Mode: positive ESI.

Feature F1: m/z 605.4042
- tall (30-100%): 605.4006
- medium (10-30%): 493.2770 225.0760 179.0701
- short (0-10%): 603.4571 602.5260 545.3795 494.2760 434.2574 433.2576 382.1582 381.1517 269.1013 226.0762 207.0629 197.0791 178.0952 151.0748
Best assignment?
C33H58NaO8+; most likely C33H58O8 as [M+Na]+. No structure assigned. Observed at 12.0 min.
Peak assignments: 605.4006: precursor; 545.3795: C31H54NaO6+; 493.2770: C25H42NaO8+; 433.2576: C23H38NaO6+; 381.1517: C17H26NaO8+

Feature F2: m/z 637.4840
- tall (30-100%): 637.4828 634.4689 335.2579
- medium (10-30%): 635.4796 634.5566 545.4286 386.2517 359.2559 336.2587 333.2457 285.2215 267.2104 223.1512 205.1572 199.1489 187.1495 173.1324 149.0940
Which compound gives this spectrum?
Tentative composition C39H66NaO5+. Another ion of the same compound would help confirm this. Observed at 12.0 min.
Peak assignments: 637.4828: precursor; 545.4286: C36H58NaO2+; 333.2457: C21H33O3+; 199.1489: C15H19+; 187.1495: C14H19+; 173.1324: C13H17+; 149.0940: C8H14NaO+

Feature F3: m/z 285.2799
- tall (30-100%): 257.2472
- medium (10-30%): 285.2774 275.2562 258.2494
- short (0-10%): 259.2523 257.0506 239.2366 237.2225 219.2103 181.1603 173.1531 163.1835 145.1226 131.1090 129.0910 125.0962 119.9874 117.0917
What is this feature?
Likely ethyl hexadecanoate, CCCCCCCCCCCCCCCC(=O)OCC or a close isomer (C18H36O2, [M+H]+). Class: Fatty Acyls. Observed at 12.0 min.
Peak assignments: 285.2774: precursor; 257.2472: C16H33O2+; 219.2103: C16H27+; 173.1531: C10H21O2+; 145.1226: C8H17O2+; 125.0962: C8H13O+; 117.0917: C6H13O2+
Candidates for C18H36O2 [M+H]+, with the chance of each: ethyl hexadecanoate, CCCCCCCCCCCCCCCC(=O)OCC: 0.71; other: 0.29

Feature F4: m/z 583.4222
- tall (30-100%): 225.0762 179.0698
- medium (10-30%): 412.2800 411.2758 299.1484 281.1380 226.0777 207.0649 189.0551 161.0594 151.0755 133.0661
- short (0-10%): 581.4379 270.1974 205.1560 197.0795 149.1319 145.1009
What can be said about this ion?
C33H59O8+; most likely C33H58O8 as [M+H]+. No structure assigned. Another ion of the same compound would help confirm this. Observed at 12.0 min.
Peak assignments: 411.2758: C23H39O6+; 299.1484: C15H23O6+; 281.1380: C15H21O5+; 225.0762: C11H13O5+; 207.0649: C11H11O4+; 197.0795: C10H13O4+; 189.0551: C11H9O3+; 179.0698: C10H11O3+; 161.0594: C10H9O2+; 151.0755: C9H11O2+; 149.1319: C11H17+; 145.1009: C11H13+; 133.0661: C9H9O+

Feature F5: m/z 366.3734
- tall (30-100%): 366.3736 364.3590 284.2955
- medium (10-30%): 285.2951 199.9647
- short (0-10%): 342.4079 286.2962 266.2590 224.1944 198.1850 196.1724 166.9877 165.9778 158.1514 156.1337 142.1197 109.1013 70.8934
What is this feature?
C24H48NO+; most likely C24H47NO as [M+H]+. No structure assigned. Observed at 12.0 min.

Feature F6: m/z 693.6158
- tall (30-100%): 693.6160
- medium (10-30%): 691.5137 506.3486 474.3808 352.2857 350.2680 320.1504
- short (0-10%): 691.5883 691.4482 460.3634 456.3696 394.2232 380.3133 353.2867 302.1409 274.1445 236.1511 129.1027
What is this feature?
Tentative composition C42H81N2O5+. This spectrum alone may not be enough to confirm it. Observed at 12.2 min.

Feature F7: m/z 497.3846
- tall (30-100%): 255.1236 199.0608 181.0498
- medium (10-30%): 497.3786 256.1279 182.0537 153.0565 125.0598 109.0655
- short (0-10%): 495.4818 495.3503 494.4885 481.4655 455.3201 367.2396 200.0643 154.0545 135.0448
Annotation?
C29H53O6+; most likely C29H52O6 as [M+H]+. No structure assigned. Observed at 12.2 min.
Peak assignments: 497.3786: precursor; 255.1236: C13H19O5+; 199.0608: C9H11O5+; 181.0498: C9H9O4+; 153.0565: C8H9O3+; 135.0448: C8H7O2+; 125.0598: C7H9O2+; 109.0655: C7H9O+

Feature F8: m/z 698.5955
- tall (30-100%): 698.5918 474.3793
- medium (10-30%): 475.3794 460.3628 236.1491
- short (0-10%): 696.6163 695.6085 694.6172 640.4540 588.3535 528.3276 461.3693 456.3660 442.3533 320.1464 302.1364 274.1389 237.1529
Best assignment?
C41H80NO7+; most likely C41H79NO7 as [M+H]+. No structure assigned. Class: Glycerolipids. A better scan would help confirm this. Observed at 12.3 min.
Peak assignments: 698.5918: precursor; 474.3793: C26H52NO6+; 460.3628: C25H50NO6+; 456.3660: C26H50NO5+; 442.3533: C25H48NO5+; 236.1491: C10H22NO5+

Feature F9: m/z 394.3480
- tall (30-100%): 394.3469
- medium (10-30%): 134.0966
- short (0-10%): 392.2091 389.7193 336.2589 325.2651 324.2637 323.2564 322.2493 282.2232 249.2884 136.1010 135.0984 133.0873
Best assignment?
[M+H]+ of C28H43N; best candidate, uncertain: DODPA, CC(C)(C)CC(C)(C)c1ccc(Nc2ccc(C(C)(C)CC(C)(C)C)cc2)cc1. Class: Benzene and substituted derivatives. Observed at 12.4 min.
Peak assignments: 394.3469: precursor; 322.2493: C23H32N+; 282.2232: C20H28N+; 134.0966: C9H12N+
Candidates for C28H43N [M+H]+, with the chance of each: DODPA, CC(C)(C)CC(C)(C)c1ccc(Nc2ccc(C(C)(C)CC(C)(C)C)cc2)cc1: 0.68; CCCCCC(C)(C)c1ccc(Nc2ccc(C(C)(C)CCCCC)cc2)cc1: 0.12; CCC(C)(C)C(C)(C)c1ccc(Nc2ccc(C(C)(C)C(C)(C)CC)cc2)cc1: 0.04; other: 0.16

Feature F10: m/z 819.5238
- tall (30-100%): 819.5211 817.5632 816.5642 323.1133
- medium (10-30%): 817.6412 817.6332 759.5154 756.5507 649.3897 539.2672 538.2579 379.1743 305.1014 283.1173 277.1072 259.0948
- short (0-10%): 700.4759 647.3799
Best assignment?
C44H76NaO12+; most likely C44H76O12 as [M+Na]+. No structure assigned. A better scan would help confirm this. Observed at 12.6 min.
Peak assignments: 819.5211: precursor; 647.3799: C34H56NaO10+

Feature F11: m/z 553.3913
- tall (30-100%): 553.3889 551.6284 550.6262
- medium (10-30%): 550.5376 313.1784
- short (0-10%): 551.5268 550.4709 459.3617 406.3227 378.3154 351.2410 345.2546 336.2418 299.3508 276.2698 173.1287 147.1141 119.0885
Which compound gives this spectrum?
Tentative composition C30H58NaO5S+. A better scan would help confirm this. Observed at 12.7 min.

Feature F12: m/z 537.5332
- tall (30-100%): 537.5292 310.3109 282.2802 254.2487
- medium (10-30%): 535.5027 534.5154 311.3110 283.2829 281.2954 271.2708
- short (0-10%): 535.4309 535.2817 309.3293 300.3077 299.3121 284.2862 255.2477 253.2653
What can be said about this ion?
[M+H]+ of C34H68N2O2; a weak lead is N-[2-(hexadecanoylamino)ethyl]hexadecanamide, CCCCCCCCCCCCCCCC(=O)NCCNC(=O)CCCCCCCCCCCCCCC or something close to it. A better scan would help confirm this. Observed at 12.8 min.
Peak assignments: 537.5292: precursor; 310.3109: C20H40NO+; 309.3293: C20H41N2+; 282.2802: C18H36NO+; 281.2954: C18H37N2+; 254.2487: C16H32NO+; 253.2653: C16H33N2+
Candidates for C34H68N2O2 [M+H]+, with the chance of each: N-[2-(hexadecanoylamino)ethyl]hexadecanamide, CCCCCCCCCCCCCCCC(=O)NCCNC(=O)CCCCCCCCCCCCCCC: 0.58; other: 0.42

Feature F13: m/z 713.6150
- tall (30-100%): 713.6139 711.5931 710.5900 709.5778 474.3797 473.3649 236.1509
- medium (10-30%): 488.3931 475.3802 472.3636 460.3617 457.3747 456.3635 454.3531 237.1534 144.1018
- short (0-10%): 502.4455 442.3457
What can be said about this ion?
Tentative composition C42H82NO7+. What was isolated is the M+1 isotope of that ion. Observed at 12.9 min.

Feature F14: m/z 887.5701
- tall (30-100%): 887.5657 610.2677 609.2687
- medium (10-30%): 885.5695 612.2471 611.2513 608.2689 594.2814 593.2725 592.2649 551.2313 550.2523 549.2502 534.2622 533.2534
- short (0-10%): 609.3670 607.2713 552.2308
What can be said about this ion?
Tentative composition C55H75N4O6+. This spectrum alone may not be enough to confirm it. Observed at 13.0 min.
Peak assignments: 887.5657: precursor; 609.2687: C35H37N4O6+; 608.2689: C36H38N3O6+; 594.2814: C37H40NO6+; 593.2725: C35H37N4O5+; 592.2649: C37H38NO6+; 551.2313: C32H31N4O5+; 549.2502: C33H33N4O4+; 533.2534: C33H33N4O3+
Candidates for C55H74N4O6 [M+H]+, with the chance of each: Bacteriochlorophyll B, CC=C1c2cc3[nH]c4c(c3C)C(=O)C(C(=O)OC)c4c3nc(cc4[nH]c(cc(n2)C1C)c(C(C)=O)c4C)C(C)C3CCC(=O)OCC=C(C)CCCC(C)CCCC(C)CCCC(C)C: 0.08; C=Cc1c2[nH]c(c1C)C=C1NC(=C3c4[nH]c(c(C)c4C(=O)C3C(=O)OC)C=c3[nH]c(c(C=O)c3CC)=C2)C(CCC(=O)OCC=C(C)CCCC(C)CCCC(C)CCCC(C)C)C1C: 0.03; other: 0.89

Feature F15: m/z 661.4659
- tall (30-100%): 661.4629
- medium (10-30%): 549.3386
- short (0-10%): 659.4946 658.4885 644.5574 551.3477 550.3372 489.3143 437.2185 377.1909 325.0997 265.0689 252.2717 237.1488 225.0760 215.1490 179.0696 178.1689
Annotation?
Tentative composition C37H66NaO8+. Observed at 13.0 min.
Peak assignments: 661.4629: precursor; 549.3386: C29H50NaO8+; 489.3143: C27H46NaO6+; 437.2185: C21H34NaO8+; 377.1909: C19H30NaO6+

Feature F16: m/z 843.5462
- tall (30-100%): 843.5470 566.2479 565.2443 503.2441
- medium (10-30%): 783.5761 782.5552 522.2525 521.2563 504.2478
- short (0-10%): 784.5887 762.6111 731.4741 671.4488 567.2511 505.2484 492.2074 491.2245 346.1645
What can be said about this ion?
Tentative composition C53H71N4O5+. A better scan would help confirm this. Observed at 13.1 min.
Peak assignments: 843.5470: precursor; 565.2443: C33H33N4O5+; 521.2563: C32H33N4O3+; 503.2441: C32H31N4O2+; 346.1645: C19H24NO5+
Candidates for C53H70N4O5 [M+H]+, with the chance of each: Aristophyll-C, C=Cc1c(C)c2cc3nc(c4c5[nH]c(cc6nc(cc1[nH]2)C(C)=C6CC)c(C)c5C(=O)OC4=O)C(CCC(=O)OCC=C(C)CCCC(C)CCCC(C)CCCC(C)C)C3C: 0.25; C=CC1=C(C)c2cc3[nH]c(c4c5[nH]c(cc6nc(cc1n2)C(C)=C6CC)c(C)c5C(=O)OC4=O)C(CCC(=O)OCC(C)=CCCC(C)CCCC(C)CCCC(C)CC)C3C: 0.03; other: 0.72

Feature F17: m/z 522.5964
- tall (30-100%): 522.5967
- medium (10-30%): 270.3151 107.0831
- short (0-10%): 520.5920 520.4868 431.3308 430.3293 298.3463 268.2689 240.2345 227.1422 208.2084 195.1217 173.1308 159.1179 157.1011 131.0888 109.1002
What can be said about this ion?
Tentative composition C36H76N+. A better scan would help confirm this. Observed at 13.1 min.

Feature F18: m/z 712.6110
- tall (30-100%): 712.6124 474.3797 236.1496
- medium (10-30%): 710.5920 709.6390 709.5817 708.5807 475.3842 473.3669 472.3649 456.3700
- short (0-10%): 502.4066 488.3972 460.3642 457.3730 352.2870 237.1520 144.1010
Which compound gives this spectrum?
C42H82NO7+; most likely C42H81NO7 as [M+H]+. No structure assigned. Observed at 13.3 min.
Peak assignments: 712.6124: precursor; 502.4066: C28H56NO6+; 488.3972: C27H54NO6+; 474.3797: C26H52NO6+; 472.3649: C26H50NO6+; 460.3642: C25H50NO6+; 456.3700: C26H50NO5+; 352.2870: C21H38NO3+; 236.1496: C10H22NO5+; 144.1010: C7H14NO2+

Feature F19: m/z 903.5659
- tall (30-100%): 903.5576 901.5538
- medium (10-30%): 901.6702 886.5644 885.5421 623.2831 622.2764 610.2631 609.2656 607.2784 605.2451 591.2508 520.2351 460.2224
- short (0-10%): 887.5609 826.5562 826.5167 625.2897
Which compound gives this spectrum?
C55H75N4O7+; most likely C55H74N4O7 as [M+H]+. No structure assigned. Class: Tetrapyrroles and derivatives. A better scan would help confirm this. Observed at 13.3 min.
Peak assignments: 903.5576: precursor; 826.5562: C54H72N3O4+; 826.5167: C53H68N3O5+; 625.2897: C37H41N2O7+; 623.2831: C36H39N4O6+; 622.2764: C38H40NO7+; 607.2784: C37H39N2O6+; 605.2451: C35H33N4O6+; 591.2508: C36H35N2O6+; 520.2351: C30H34NO7+
Candidates for C55H74N4O7 [M+H]+, with the chance of each: C=Cc1c(C)c2cc3nc(c4c5nc(cc6[nH]c(cc1[nH]2)c(C)c6CC)C(C)=C5C(=O)OC4(O)C(=O)OC)C(CCC(=O)OCC=C(C)CCCC(C)CCCC(C)CCCC(C)C)C3C: 0.34; other: 0.66

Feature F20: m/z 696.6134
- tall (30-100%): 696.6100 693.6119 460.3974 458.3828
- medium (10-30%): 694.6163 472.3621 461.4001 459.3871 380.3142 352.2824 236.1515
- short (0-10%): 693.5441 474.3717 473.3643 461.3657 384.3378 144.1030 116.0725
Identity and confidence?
Tentative composition C42H82NO6+. A better scan would help confirm this. Observed at 13.4 min.
Peak assignments: 696.6100: precursor; 472.3621: C26H50NO6+; 460.3974: C26H54NO5+; 458.3828: C26H52NO5+; 380.3142: C23H42NO3+; 352.2824: C21H38NO3+; 236.1515: C10H22NO5+; 144.1030: C7H14NO2+; 116.0725: C5H10NO2+

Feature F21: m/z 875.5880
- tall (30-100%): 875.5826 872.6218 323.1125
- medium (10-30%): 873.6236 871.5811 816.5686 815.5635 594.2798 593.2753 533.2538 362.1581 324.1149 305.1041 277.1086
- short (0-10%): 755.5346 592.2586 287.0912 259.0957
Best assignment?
Tentative composition C48H84NaO12+. Observed at 13.5 min.
Peak assignments: 875.5826: precursor; 815.5635: C46H80NaO10+; 305.1041: C16H17O6+; 277.1086: C15H17O5+

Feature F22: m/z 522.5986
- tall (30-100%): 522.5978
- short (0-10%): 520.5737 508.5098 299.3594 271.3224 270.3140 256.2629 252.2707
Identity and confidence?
Tentative composition C36H76N+. Observed at 13.6 min.

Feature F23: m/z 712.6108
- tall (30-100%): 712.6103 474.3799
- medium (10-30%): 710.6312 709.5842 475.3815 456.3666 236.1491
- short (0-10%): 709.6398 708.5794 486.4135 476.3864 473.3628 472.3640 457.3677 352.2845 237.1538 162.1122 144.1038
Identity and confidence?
C42H82NO7+; most likely C42H81NO7 as [M+H]+. No structure assigned. Class: Glycerolipids. Observed at 13.8 min.
Peak assignments: 712.6103: precursor; 486.4135: C28H56NO5+; 474.3799: C26H52NO6+; 472.3640: C26H50NO6+; 456.3666: C26H50NO5+; 352.2845: C21H38NO3+; 236.1491: C10H22NO5+; 162.1122: C7H16NO3+; 144.1038: C7H14NO2+

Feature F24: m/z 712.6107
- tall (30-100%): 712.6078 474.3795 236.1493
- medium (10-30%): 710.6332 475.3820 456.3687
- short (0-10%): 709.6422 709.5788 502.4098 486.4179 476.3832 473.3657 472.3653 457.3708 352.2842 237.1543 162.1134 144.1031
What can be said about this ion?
C42H82NO7+; most likely C42H81NO7 as [M+H]+. No structure assigned. Class: Glycerolipids. Observed at 13.8 min.
Peak assignments: 712.6078: precursor; 486.4179: C28H56NO5+; 474.3795: C26H52NO6+; 472.3653: C26H50NO6+; 456.3687: C26H50NO5+; 352.2842: C21H38NO3+; 236.1493: C10H22NO5+; 144.1031: C7H14NO2+

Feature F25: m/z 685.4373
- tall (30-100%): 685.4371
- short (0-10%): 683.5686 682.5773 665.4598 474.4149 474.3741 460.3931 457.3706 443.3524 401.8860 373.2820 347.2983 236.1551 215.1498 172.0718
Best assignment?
The ion is C42H63NaO4P+. Another ion of the same compound would help confirm this. Observed at 14.0 min.

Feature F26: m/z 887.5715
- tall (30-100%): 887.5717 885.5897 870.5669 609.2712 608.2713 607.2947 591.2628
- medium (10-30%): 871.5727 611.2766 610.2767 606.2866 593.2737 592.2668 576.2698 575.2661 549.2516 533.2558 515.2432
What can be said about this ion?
Tentative composition C55H75N4O6+. Class: Tetrapyrroles and derivatives. Observed at 14.1 min.
Peak assignments: 887.5717: precursor; 609.2712: C35H37N4O6+; 608.2713: C36H38N3O6+; 607.2947: C36H39N4O5+; 606.2866: C38H40NO6+; 593.2737: C35H37N4O5+; 592.2668: C37H38NO6+; 591.2628: C35H35N4O5+; 576.2698: C37H38NO5+; 575.2661: C35H35N4O4+; 549.2516: C33H33N4O4+; 533.2558: C33H33N4O3+
Candidates for C55H74N4O6 [M+H]+, with the chance of each: Bacteriochlorophyll B, CC=C1c2cc3[nH]c4c(c3C)C(=O)C(C(=O)OC)c4c3nc(cc4[nH]c(cc(n2)C1C)c(C(C)=O)c4C)C(C)C3CCC(=O)OCC=C(C)CCCC(C)CCCC(C)CCCC(C)C: 0.15; C=Cc1c2[nH]c(c1C)C=C1NC(=C3c4[nH]c(c(C)c4C(=O)C3C(=O)OC)C=c3[nH]c(c(C=O)c3CC)=C2)C(CCC(=O)OCC=C(C)CCCC(C)CCCC(C)CCCC(C)C)C1C: 0.04; C=Cc1c(C)c2cc3nc(c4c5[nH]c(cc6nc(cc1[nH]2)C(CO)=C6CC)c(C)c5C(O)=C4C(=O)OC)C(CCC(=O)OCC=C(C)CCCC(C)CCCC(C)CCCC(C)C)C3C: 0.03; other: 0.78

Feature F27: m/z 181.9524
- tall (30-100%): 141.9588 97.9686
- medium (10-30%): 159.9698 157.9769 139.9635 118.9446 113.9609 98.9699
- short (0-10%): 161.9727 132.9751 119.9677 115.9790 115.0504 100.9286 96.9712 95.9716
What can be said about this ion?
Likely inorganic or metal-containing ion. Observed at 14.8 min.

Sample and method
Organism or sample type: Cyanobacteria
Instrument: maXis
Study design: A crude extract library of field-collected marine cyanobacteria from Panama and the Red Sea, profiled by LC-MS/MS for natural product discovery. Each run is a different field collection, with no designed comparison between groups.
Preparation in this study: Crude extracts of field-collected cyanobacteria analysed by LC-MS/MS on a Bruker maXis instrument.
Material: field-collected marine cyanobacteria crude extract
Method: maXis LC-MS/MS
Title: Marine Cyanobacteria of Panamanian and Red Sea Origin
Tags: cyanobacteria
